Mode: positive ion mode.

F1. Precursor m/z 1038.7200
strong (>30%): 1038.718 [C56H100N3O14+ (precursor)]
medium (5-30%): 1020.708 [C56H98N3O13+] 1002.700 [C56H96N3O12+] 984.693 [C54H98NO14+] 886.755 844.800 562.141 420.138 386.354 [C27H46O+•] 237.186 227.794
weak (<5%): 103.855
Call: Tentative composition C56H100N3O14+. Another ion of the same compound would help confirm this. (p = 0.81). RT 8.3 min.

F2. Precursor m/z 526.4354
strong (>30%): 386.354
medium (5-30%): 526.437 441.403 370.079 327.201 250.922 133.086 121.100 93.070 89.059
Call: Small ions: 133.086 C6H13O3+, 121.100 C9H13+, 93.070 C7H9+, 89.059 C4H9O2+. RT 8.2 min.

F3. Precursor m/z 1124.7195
strong (>30%): 1124.720 [C59H102N3O17+ (precursor)] 1080.731 [C58H102N3O15+] 386.352 [C25H44N3+]
medium (5-30%): 1106.715 325.018 [C13H9O10+] 260.121 119.892 108.105 105.970
Call: [M+H-H2O]+ of C59H103N3O18; a weak lead is Niphimycin, CNC(=N)NCCCC=CCCCC(C)CC(C)C1OC(=O)C(C)C(O)C=CC(C)C(O)CC(O)C(C)C(O)CCC(C)C(O)CC2(O)OC(CC(OC(=O)CC(=O)O)CC(O)CC(O)C(C)C(O)C=CC=CC1C)CC(O)C2O or something close to it. (p = 0.51). RT 8.3 min.
Candidates, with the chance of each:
Niphimycin, CNC(=N)NCCCC=CCCCC(C)CC(C)C1OC(=O)C(C)C(O)C=CC(C)C(O)CC(O)C(C)C(O)CCC(C)C(O)CC2(O)OC(CC(OC(=O)CC(=O)O)CC(O)CC(O)C(C)C(O)C=CC=CC1C)CC(O)C2O as [M+H-H2O]+ (14%)
Amycin A, CN=C(N)NCCCC=CCCCC(C)CC(C)C1OC(=O)C(C)C(O)C=CC(C)C(O)CC(O)C(C)C(O)CCC(C)C(O)CC2(O)OC3CC(CC(O)CC(O)C(C)C(O)C=CC=CC1C)OC(=O)CC(=O)OC2C(O)C3 as [M+H]+ (4%)
niphimycin C, CN=C(N)NCCCC=CCCCC(C)CC(C)C1OC(=O)C(C)C(O)C=CC(C)C(O)CC(O)C(C)C(O)CCC(C)C(O)CC2(O)OC(CC(O)CC(OC(=O)CC(=O)O)CC(O)C(C)C(O)C=CC=CC1C)CC(O)C2O as [M+H-H2O]+ (4%)
something else (78%)

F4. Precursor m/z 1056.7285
strong (>30%): 1056.727 [C56H102N3O15+ (precursor)]
medium (5-30%): 1038.716 [C56H100N3O14+] 1020.706 [C56H98N3O13+] 386.353 [C25H44N3+]
weak (<5%): 1002.699 [C56H96N3O12+] 976.714 760.581 [C44H78N3O7+] 664.490 [C37H66N3O7+] 590.453 499.277 412.367 [C27H46N3+] 404.363 [C25H46N3O+] 387.356 369.327 [C25H41N2+] 355.318 330.314 [C23H40N+] 301.269 121.101 [C9H13+]
Call: [M+H]+ of C56H101N3O15; a weak lead is Amycin B, CNC(=N)NCCCC=CCCCC(C)CC(C)C1OC(=O)C(C)C(O)C=CC(C)C(O)CC(O)C(C)C(O)CCC(C)C(O)CC2(O)OC(CC(O)CC(O)CC(O)C(C)C(O)C=CC=CC1C)CC(O)C2O or something close to it. (p = 0.52). RT 8.4 min.
Candidates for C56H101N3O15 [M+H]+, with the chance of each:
Amycin B, CNC(=N)NCCCC=CCCCC(C)CC(C)C1OC(=O)C(C)C(O)C=CC(C)C(O)CC(O)C(C)C(O)CCC(C)C(O)CC2(O)OC(CC(O)CC(O)CC(O)C(C)C(O)C=CC=CC1C)CC(O)C2O (31%)
CN=C(N)NCCCC=CCCCC(C)CC(C)C1OC(=O)C(C)C(O)C=CC(C)C(O)C(C)C(O)C(C)C(O)CCCC(O)CC2(O)OC(CC(O)CC(O)CC(O)C(C)C(O)C=CC=CC1C)CC(O)C2O (14%)
something else (55%)

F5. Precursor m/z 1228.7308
strong (>30%): 1228.733 [C62H106N3O21+ (precursor)] 386.354 [C27H46O+•]
medium (5-30%): 1195.960 1184.749 1140.749 [C60H106N3O17+] 1106.716 789.497 [C41H73O14+] 400.012 [C14H10NO13+] 365.402 143.082 [C6H11N2O2+] 140.165
weak (<5%): 144.896
Call: Tentative composition C62H106N3O21+. (p = 0.63). RT 8.3 min.
Candidates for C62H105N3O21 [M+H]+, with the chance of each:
19-O-malonylniphimycin, CNC(=N)NCCCC=CCCCC(C)CC(C)C1OC(=O)C(C)C(O)C=CC(C)C(O)CC(O)C(C)C(O)CCC(C)C(O)CC2(O)OC(CC(OC(=O)CC(=O)O)CC(O)CC(O)C(C)C(O)C=CC=CC1C)CC(OC(=O)CC(=O)O)C2O (30%)
CN=C(N)NCCCC=CCCCC(C)CC(C)C1OC(=O)C(C)C(O)C=CC(C)C(O)C(C)C(O)C(C)C(O)CCCC(O)CC2(O)OC(CC(OC(=O)CC(=O)O)CC(O)CC(O)C(C)C(O)C=CC=CC1C)CC(OC(=O)CC(=O)O)C2O (11%)
Niphimycin E, CNC(=N)NCCCC=CCCCC(C)CC(C)C1OC(=O)C(C)C(O)C=CC(C)C(O)CC(O)C(C)C(O)CCC(C)C(OC(=O)CC(=O)O)CC2(O)OC(CC(OC(=O)CC(=O)O)CC(O)CC(O)C(C)C(O)C=CC=CC1C)CC(O)C2O (8%)
something else (51%)

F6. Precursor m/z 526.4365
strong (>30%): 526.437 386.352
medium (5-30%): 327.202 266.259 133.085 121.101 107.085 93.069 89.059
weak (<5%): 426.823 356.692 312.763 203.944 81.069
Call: Small ions: 121.101 C9H13+, 107.085 C8H11+, 93.069 C7H9+, 89.059 C4H9O2+. RT 8.3 min.

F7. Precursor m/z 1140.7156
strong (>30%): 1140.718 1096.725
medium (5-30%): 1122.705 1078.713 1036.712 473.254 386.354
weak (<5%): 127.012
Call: Mass differences fit H2O to 1122.705, CO2 to 1096.725. RT 8.3 min.

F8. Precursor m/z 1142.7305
strong (>30%): 1142.729 [C59H104N3O18+ (precursor)] 1098.739 [C58H104N3O16+] 386.352 [C25H44N3+]
medium (5-30%): 1124.718 [C59H102N3O17+] 1080.729 [C58H102N3O15+] 1062.718 [C58H100N3O14+] 1038.718 [C56H100N3O14+] 760.583 [C44H78N3O7+]
weak (<5%): 1106.706 [C59H100N3O16+] 1044.707 [C58H98N3O13+] 1020.710 1002.697 [C56H96N3O12+] 834.621 [C47H84N3O9+] 460.390 [C28H50N3O2+] 404.363 [C25H46N3O+] 369.325 [C25H41N2+] 126.976 126.964
Call: [M+H]+ of C59H103N3O18; a weak lead is Niphimycin, CNC(=N)NCCCC=CCCCC(C)CC(C)C1OC(=O)C(C)C(O)C=CC(C)C(O)CC(O)C(C)C(O)CCC(C)C(O)CC2(O)OC(CC(OC(=O)CC(=O)O)CC(O)CC(O)C(C)C(O)C=CC=CC1C)CC(O)C2O or something close to it. Likely class: Macrolides and analogues. (p = 0.51). RT 8.2 min.
Candidates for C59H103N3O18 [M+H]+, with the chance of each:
Niphimycin, CNC(=N)NCCCC=CCCCC(C)CC(C)C1OC(=O)C(C)C(O)C=CC(C)C(O)CC(O)C(C)C(O)CCC(C)C(O)CC2(O)OC(CC(OC(=O)CC(=O)O)CC(O)CC(O)C(C)C(O)C=CC=CC1C)CC(O)C2O (24%)
Scopafungin, CC(CCCC=CCCCN(C)C(=N)N)CC(C)C1OC(=O)C(C)C(O)C=CC(C)C(O)C(C)C(O)C(C)C(O)CCCC(O)CC2(O)OC(CC(OC(=O)CC(=O)O)CC(O)CC(O)C(C)C(O)C=CC=CC1C)CC(O)C2O (19%)
niphimycin C, CN=C(N)NCCCC=CCCCC(C)CC(C)C1OC(=O)C(C)C(O)C=CC(C)C(O)CC(O)C(C)C(O)CCC(C)C(O)CC2(O)OC(CC(O)CC(OC(=O)CC(=O)O)CC(O)C(C)C(O)C=CC=CC1C)CC(O)C2O (13%)
something else (44%)

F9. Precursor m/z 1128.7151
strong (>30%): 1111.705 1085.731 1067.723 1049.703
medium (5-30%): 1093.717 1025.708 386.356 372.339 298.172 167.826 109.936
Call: Tentative composition C58H102N3O18+. A better scan would help confirm this. RT 8.4 min.

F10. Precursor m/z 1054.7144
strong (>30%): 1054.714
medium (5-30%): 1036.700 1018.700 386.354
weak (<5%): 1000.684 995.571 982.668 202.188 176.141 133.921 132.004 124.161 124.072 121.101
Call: Mass differences fit H2O to 1036.700. Small ions: 121.101 C9H13+. RT 8.3 min.

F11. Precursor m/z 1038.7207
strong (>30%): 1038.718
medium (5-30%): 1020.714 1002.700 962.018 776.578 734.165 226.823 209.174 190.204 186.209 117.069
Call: Tentative composition C56H100N3O14+. Another ion of the same compound would help confirm this. RT 8.1 min.

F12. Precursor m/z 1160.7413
strong (>30%): 1160.742 [C59H106N3O19+ (precursor)] 1116.750 [C58H106N3O17+]
medium (5-30%): 1142.725 [C59H104N3O18+] 1098.741 [C58H104N3O16+] 1080.717 883.393 766.733 [C56H94+•] 386.352 [C25H44N3+] 331.924 [C4N2O16+•] 288.188
Call: Tentative composition C59H106N3O19+. Another ion of the same compound would help confirm this. (p = 0.70). RT 8.1 min.

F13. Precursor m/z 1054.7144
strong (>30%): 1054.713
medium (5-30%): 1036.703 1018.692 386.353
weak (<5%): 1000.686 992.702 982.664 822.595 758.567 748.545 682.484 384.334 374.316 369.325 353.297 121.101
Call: Mass differences fit H2O to 1036.703, 2 H2O to 1018.692. RT 8.4 min.

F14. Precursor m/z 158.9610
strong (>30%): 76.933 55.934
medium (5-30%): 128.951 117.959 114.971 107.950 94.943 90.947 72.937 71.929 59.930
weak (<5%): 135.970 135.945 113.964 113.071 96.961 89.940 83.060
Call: Reads as inorganic or metal-containing ion. (p = 0.80). RT 8.1 min.

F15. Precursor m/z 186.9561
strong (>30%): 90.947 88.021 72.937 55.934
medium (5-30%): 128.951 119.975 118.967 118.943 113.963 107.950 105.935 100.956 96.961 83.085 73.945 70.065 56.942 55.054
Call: Reads as inorganic or metal-containing ion. (p = 0.80). RT 8.2 min.

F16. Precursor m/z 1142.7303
strong (>30%): 1142.729 [C59H104N3O18+ (precursor)] 1098.739 [C58H104N3O16+] 386.352 [C25H44N3+]
medium (5-30%): 1124.718 [C59H102N3O17+] 1080.729 [C58H102N3O15+] 1062.718 [C58H100N3O14+] 1038.718 [C56H100N3O14+] 1020.708 [C56H98N3O13+] 760.582 [C44H78N3O7+]
weak (<5%): 1106.707 [C59H100N3O16+] 1044.707 [C58H98N3O13+] 1002.695 834.620 [C47H84N3O9+] 460.390 404.363 [C25H46N3O+] 369.326 [C25H41N2+] 126.976 126.964
Call: [M+H]+ of C59H103N3O18; a weak lead is Niphimycin, CNC(=N)NCCCC=CCCCC(C)CC(C)C1OC(=O)C(C)C(O)C=CC(C)C(O)CC(O)C(C)C(O)CCC(C)C(O)CC2(O)OC(CC(OC(=O)CC(=O)O)CC(O)CC(O)C(C)C(O)C=CC=CC1C)CC(O)C2O or something close to it. (p = 0.51). RT 8.3 min.
Candidates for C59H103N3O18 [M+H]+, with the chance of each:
Niphimycin, CNC(=N)NCCCC=CCCCC(C)CC(C)C1OC(=O)C(C)C(O)C=CC(C)C(O)CC(O)C(C)C(O)CCC(C)C(O)CC2(O)OC(CC(OC(=O)CC(=O)O)CC(O)CC(O)C(C)C(O)C=CC=CC1C)CC(O)C2O (24%)
Scopafungin, CC(CCCC=CCCCN(C)C(=N)N)CC(C)C1OC(=O)C(C)C(O)C=CC(C)C(O)C(C)C(O)C(C)C(O)CCCC(O)CC2(O)OC(CC(OC(=O)CC(=O)O)CC(O)CC(O)C(C)C(O)C=CC=CC1C)CC(O)C2O (19%)
niphimycin C, CN=C(N)NCCCC=CCCCC(C)CC(C)C1OC(=O)C(C)C(O)C=CC(C)C(O)CC(O)C(C)C(O)CCC(C)C(O)CC2(O)OC(CC(O)CC(OC(=O)CC(=O)O)CC(O)C(C)C(O)C=CC=CC1C)CC(O)C2O (13%)
something else (44%)

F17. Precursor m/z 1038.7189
strong (>30%): 1038.718 [C56H100N3O14+ (precursor)] 1020.707 [C56H98N3O13+]
medium (5-30%): 1002.689 984.687 [C56H94N3O11+] 386.353
weak (<5%): 652.940 537.513
Call: Tentative composition C56H100N3O14+. Another ion of the same compound would help confirm this. (p = 0.78). RT 8.4 min.

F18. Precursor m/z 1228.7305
strong (>30%): 1228.730 [C62H106N3O21+ (precursor)] 386.352 [C25H44N3+]
medium (5-30%): 1210.723 [C62H104N3O20+] 1184.737 [C61H106N3O19+] 1166.728 [C61H104N3O18+] 1148.714 1140.751 [C60H106N3O17+] 1122.738 [C60H104N3O16+] 1104.727 [C60H102N3O15+] 1086.720 1080.728 [C58H102N3O15+] 1062.710 760.585 [C49H78NO5+] 369.325 [C25H41N2+]
weak (<5%): 1124.734 1044.707 [C58H98N3O13+] 460.388 [C28H50N3O2+] 121.101 [C9H13+]
Call: [M+H]+ of C62H105N3O21; a weak lead is Niphimycin E, CNC(=N)NCCCC=CCCCC(C)CC(C)C1OC(=O)C(C)C(O)C=CC(C)C(O)CC(O)C(C)C(O)CCC(C)C(OC(=O)CC(=O)O)CC2(O)OC(CC(OC(=O)CC(=O)O)CC(O)CC(O)C(C)C(O)C=CC=CC1C)CC(O)C2O or something close to it. Likely class: Carboxylic acids and derivatives. (p = 0.52). RT 8.4 min.
Candidates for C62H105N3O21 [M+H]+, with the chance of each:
19-O-malonylniphimycin, CNC(=N)NCCCC=CCCCC(C)CC(C)C1OC(=O)C(C)C(O)C=CC(C)C(O)CC(O)C(C)C(O)CCC(C)C(O)CC2(O)OC(CC(OC(=O)CC(=O)O)CC(O)CC(O)C(C)C(O)C=CC=CC1C)CC(OC(=O)CC(=O)O)C2O (21%)
Niphimycin E, CNC(=N)NCCCC=CCCCC(C)CC(C)C1OC(=O)C(C)C(O)C=CC(C)C(O)CC(O)C(C)C(O)CCC(C)C(OC(=O)CC(=O)O)CC2(O)OC(CC(OC(=O)CC(=O)O)CC(O)CC(O)C(C)C(O)C=CC=CC1C)CC(O)C2O (8%)
Niphimycin D, CN=C(N)NCCCC=CCCCC(C)CC(C)C1OC(=O)C(C)C(O)C=CC(C)C(O)CC(O)C(C)C(O)CCC(C)C(O)CC2(O)OC(CC(O)CC(OC(=O)CC(=O)O)CC(O)C(C)C(O)C=CC=CC1C)CC(OC(=O)CC(=O)O)C2O (7%)
CNC(=N)NCCCC=CCCCC(C)CC(C)C1OC(=O)C(C)C(O)C=CC(C)C(O)CC(O)C(C)C(O)CCC(C)C(O)CC2(O)OC(CC(OC(=O)CC(=O)O)CC(O)CC(O)C(C)C(O)C=CC=CC1C)CC(O)C2OC(=O)CC(=O)O (6%)
something else (58%)

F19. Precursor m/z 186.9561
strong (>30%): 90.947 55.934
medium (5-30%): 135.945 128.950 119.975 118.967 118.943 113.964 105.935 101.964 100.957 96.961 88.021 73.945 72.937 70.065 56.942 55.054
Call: Reads as inorganic or metal-containing ion. (p = 0.80). RT 8.4 min.

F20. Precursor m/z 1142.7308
strong (>30%): 1142.730 [C59H104N3O18+ (precursor)] 1098.740 [C58H104N3O16+] 386.353 [C25H44N3+]
medium (5-30%): 1124.720 [C59H102N3O17+] 1080.730 [C58H102N3O15+] 1062.719 [C58H100N3O14+] 1038.718 [C56H100N3O14+] 760.582 [C44H78N3O7+]
weak (<5%): 1106.708 [C59H100N3O16+] 1020.708 [C56H98N3O13+] 1002.699 834.617 [C47H84N3O9+] 460.390 404.362 [C25H46N3O+] 369.326 [C25H41N2+] 126.976 126.964 121.100
Call: [M+H]+ of C59H103N3O18; a weak lead is Niphimycin, CNC(=N)NCCCC=CCCCC(C)CC(C)C1OC(=O)C(C)C(O)C=CC(C)C(O)CC(O)C(C)C(O)CCC(C)C(O)CC2(O)OC(CC(OC(=O)CC(=O)O)CC(O)CC(O)C(C)C(O)C=CC=CC1C)CC(O)C2O or something close to it. Likely class: Macrolides and analogues. (p = 0.51). RT 8.1 min.
Candidates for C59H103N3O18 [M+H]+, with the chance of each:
Niphimycin, CNC(=N)NCCCC=CCCCC(C)CC(C)C1OC(=O)C(C)C(O)C=CC(C)C(O)CC(O)C(C)C(O)CCC(C)C(O)CC2(O)OC(CC(OC(=O)CC(=O)O)CC(O)CC(O)C(C)C(O)C=CC=CC1C)CC(O)C2O (24%)
Scopafungin, CC(CCCC=CCCCN(C)C(=N)N)CC(C)C1OC(=O)C(C)C(O)C=CC(C)C(O)C(C)C(O)C(C)C(O)CCCC(O)CC2(O)OC(CC(OC(=O)CC(=O)O)CC(O)CC(O)C(C)C(O)C=CC=CC1C)CC(O)C2O (19%)
niphimycin C, CN=C(N)NCCCC=CCCCC(C)CC(C)C1OC(=O)C(C)C(O)C=CC(C)C(O)CC(O)C(C)C(O)CCC(C)C(O)CC2(O)OC(CC(O)CC(OC(=O)CC(=O)O)CC(O)C(C)C(O)C=CC=CC1C)CC(O)C2O (13%)
something else (44%)

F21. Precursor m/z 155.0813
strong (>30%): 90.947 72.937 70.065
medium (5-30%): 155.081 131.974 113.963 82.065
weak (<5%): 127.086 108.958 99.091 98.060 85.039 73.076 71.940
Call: Tentative composition C7H11N2O2+. Much of the strong signal is not assigned to this ion. RT 8.4 min.

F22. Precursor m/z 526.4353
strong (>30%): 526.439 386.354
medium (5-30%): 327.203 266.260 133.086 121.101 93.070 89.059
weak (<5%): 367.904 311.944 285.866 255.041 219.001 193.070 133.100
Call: Small ions: 133.086 C6H13O3+, 121.101 C9H13+, 93.070 C7H9+, 89.059 C4H9O2+. RT 8.2 min.

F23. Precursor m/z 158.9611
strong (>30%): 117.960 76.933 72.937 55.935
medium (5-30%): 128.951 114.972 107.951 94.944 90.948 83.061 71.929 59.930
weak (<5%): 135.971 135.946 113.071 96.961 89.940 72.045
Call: Reads as inorganic or metal-containing ion. (p = 0.80). RT 8.4 min.

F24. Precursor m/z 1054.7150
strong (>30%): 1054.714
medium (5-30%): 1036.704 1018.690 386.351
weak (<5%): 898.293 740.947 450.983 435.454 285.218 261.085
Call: Mass differences fit H2O to 1036.704, 2 H2O to 1018.690. RT 8.2 min.

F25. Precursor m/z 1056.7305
strong (>30%): 1039.726 [C56H101N3O14+•] 1035.719 387.357 [C22H47N2O3+] 386.354 [C27H46O+•]
medium (5-30%): 254.116 237.926
Call: Tentative composition C56H102N3O15+. (p = 0.60). RT 8.1 min.

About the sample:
Source: Amycolatopsis japonicum
MS platform: Orbitrap ID-X
Study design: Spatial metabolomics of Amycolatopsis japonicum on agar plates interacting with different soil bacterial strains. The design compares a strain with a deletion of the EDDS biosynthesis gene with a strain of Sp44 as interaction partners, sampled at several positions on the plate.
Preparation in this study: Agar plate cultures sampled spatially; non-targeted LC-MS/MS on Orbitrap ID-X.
Genotype: EDDS gene deletion mutant
Setting: agar plate
Study: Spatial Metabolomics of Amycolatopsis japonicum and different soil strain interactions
